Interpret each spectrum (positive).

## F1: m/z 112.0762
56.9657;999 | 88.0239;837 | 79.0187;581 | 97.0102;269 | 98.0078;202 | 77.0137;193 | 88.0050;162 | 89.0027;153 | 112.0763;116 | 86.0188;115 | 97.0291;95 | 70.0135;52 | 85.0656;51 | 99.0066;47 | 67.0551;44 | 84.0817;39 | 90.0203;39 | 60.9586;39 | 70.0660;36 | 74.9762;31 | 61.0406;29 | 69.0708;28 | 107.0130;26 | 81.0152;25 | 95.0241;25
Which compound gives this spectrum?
Best ion formula, uncertain: C6H10NO+. Some main peaks are unassigned, so the spectrum may be mixed. It comes off at 6.8 min.

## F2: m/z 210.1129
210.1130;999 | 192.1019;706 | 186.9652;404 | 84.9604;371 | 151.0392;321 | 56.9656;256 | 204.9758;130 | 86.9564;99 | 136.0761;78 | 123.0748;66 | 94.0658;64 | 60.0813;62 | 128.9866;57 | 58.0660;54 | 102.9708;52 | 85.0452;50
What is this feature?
Best ion formula, uncertain: C11H16NO3+. It comes off at 6.5 min.

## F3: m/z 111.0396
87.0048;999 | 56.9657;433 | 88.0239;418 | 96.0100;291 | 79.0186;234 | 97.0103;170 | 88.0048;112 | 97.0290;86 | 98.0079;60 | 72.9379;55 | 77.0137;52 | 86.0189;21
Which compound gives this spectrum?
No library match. No formula scored well. It comes off at 6.8 min.

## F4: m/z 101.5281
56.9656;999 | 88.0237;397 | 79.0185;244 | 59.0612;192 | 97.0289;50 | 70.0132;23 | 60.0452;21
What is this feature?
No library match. No formula scored well. It comes off at 6.2 min.

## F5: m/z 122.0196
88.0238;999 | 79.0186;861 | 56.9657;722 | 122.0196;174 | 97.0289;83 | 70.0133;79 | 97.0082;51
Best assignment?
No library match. No formula scored well. It comes off at 6.3 min.

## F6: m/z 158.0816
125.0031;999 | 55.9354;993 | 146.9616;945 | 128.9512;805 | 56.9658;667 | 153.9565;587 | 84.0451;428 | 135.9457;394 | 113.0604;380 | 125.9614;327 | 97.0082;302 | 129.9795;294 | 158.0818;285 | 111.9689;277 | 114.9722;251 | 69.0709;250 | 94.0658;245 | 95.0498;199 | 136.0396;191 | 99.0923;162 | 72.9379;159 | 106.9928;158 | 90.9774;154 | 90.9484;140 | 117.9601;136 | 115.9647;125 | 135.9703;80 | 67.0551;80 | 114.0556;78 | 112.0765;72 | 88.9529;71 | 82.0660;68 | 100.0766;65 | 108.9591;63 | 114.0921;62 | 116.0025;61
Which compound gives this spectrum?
Composition C7H12NO3+; not identified further. Another ion of the same compound would help confirm this. Some main peaks are unassigned, so the spectrum may be mixed. It comes off at 6.7 min.

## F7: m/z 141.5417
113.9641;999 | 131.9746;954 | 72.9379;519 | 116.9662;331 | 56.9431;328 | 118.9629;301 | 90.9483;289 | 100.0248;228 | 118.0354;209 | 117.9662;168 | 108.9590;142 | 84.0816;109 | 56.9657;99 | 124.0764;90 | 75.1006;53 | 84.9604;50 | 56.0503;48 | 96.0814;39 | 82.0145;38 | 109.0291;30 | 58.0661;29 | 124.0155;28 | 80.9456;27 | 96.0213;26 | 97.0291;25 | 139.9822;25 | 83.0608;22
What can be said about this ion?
Likely inorganic or metal-containing ion. Estimated probability 0.80. It comes off at 6.4 min.

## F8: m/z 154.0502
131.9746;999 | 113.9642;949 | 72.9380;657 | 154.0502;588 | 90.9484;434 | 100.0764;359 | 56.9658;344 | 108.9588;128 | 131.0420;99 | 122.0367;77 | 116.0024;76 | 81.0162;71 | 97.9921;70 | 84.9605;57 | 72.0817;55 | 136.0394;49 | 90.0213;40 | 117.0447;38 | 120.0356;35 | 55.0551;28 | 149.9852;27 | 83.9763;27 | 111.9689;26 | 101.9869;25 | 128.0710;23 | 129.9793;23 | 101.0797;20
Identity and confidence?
Likely inorganic or metal-containing ion. Estimated probability 0.80. It comes off at 6.7 min.

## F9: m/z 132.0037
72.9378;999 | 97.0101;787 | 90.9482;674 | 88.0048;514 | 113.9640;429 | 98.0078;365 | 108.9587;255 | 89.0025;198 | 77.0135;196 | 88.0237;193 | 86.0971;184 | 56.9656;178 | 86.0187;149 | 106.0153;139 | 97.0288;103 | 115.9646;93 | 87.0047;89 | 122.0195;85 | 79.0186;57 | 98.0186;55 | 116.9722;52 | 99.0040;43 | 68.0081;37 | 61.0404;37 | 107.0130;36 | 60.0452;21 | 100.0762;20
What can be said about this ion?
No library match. No formula scored well. It comes off at 6.7 min.

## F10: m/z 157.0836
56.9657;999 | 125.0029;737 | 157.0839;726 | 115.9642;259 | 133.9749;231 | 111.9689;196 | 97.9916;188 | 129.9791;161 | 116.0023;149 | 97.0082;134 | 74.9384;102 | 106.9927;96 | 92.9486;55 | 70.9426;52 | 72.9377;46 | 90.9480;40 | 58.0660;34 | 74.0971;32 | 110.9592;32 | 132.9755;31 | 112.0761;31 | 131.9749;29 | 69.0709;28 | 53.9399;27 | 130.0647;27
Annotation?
Composition C6H14NaO3+; not identified further. Another ion of the same compound would help confirm this. Some main peaks are unassigned, so the spectrum may be mixed. It comes off at 6.8 min.

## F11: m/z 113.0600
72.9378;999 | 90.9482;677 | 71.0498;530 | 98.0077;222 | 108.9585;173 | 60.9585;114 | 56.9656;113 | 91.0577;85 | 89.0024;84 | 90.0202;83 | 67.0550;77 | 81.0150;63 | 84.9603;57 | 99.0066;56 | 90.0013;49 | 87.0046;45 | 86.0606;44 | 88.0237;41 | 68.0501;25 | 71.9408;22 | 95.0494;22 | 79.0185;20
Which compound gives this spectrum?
Best ion formula, uncertain: C6H9O2+. The call may need more than this one scan. Some main peaks are unassigned, so the spectrum may be mixed. It comes off at 6.3 min.

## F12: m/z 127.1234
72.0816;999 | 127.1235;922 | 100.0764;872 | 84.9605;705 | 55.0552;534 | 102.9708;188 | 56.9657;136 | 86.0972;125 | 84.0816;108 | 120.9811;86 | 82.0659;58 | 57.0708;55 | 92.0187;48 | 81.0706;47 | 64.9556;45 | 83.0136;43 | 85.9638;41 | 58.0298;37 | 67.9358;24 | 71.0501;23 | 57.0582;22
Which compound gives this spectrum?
Best ion formula, uncertain: C7H15N2+. Possibly formed in the source. It comes off at 6.7 min.

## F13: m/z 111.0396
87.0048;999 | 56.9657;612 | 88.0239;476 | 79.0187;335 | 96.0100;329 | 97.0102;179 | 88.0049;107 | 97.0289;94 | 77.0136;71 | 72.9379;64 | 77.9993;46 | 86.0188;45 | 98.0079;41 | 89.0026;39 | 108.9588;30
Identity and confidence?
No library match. No formula scored well. It comes off at 6.5 min.

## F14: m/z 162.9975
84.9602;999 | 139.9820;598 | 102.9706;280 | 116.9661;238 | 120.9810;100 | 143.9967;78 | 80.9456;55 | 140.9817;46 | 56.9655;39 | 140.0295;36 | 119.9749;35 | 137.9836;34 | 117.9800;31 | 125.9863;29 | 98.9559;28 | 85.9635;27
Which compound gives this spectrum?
Likely inorganic or metal-containing ion. This scan alone may not settle the call. Estimated probability 0.72. It comes off at 6.2 min.

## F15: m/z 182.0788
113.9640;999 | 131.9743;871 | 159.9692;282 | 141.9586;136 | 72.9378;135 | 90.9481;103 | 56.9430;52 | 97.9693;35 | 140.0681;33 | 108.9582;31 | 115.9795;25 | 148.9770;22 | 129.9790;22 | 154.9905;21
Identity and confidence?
Composition C7H13NNaO3+; not identified further. Another ion of the same compound would help confirm this. Some main peaks are unassigned, so the spectrum may be mixed. It comes off at 7.0 min.

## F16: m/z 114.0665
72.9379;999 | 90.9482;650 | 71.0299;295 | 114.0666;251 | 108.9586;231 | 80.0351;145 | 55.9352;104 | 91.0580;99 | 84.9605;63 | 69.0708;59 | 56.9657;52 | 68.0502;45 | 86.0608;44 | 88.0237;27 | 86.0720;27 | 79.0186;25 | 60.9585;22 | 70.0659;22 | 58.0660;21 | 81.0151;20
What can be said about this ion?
Best ion formula, uncertain: C4H8N3O+. The call may need more than this one scan. Some main peaks are unassigned, so the spectrum may be mixed. It comes off at 6.1 min.

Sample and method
Source: Equus caballus
Method: dd-MS2 acquisition
Material: blood plasma
Health: equine metabolic syndrome
Dataset: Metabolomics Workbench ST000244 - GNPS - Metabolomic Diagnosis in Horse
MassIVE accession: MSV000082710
